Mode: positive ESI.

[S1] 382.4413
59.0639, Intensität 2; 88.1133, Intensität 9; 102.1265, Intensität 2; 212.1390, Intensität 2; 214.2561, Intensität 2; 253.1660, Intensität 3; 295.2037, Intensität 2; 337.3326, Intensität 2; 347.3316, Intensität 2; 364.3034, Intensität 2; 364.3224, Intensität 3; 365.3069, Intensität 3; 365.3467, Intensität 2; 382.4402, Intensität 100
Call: Low-mass fragments fit 102.1265 C6H16N+. tR 3.8 min.

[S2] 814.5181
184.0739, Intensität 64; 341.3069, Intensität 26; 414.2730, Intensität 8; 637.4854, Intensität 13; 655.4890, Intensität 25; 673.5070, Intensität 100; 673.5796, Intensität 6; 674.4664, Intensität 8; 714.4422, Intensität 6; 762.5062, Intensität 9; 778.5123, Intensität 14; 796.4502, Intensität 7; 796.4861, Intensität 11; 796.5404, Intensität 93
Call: Tentative composition C43H77NO11P+. tR 3.8 min.
Peak formulas, by exact mass: 184.0739: C5H15NO4P+ | 673.5070: C41H69O7+ | 796.4861: C43H73O11P+•

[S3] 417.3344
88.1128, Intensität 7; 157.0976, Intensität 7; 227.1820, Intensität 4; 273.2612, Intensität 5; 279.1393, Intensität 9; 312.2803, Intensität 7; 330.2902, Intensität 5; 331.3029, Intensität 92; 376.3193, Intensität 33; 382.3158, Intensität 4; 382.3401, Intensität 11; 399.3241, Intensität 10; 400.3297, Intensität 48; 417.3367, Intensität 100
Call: Tentative composition C27H45O3+. This spectrum alone may not be enough to confirm it. tR 4.0 min.

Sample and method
Organism: Mus musculus
Study design: Lipidomics of plasma, kidney, sciatic nerve and retina from control (db/m) and diabetic (db/db) mice. The study compares diabetic with control animals within each tissue to look at microvascular complications.
Health: diabetic
Genotype: db/db
Material: retina
Enos background: +/+
Title: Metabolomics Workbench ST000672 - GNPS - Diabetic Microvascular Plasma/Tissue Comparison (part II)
Tags: Metabolomics Workbench, ST000672, MS analysis
MassIVE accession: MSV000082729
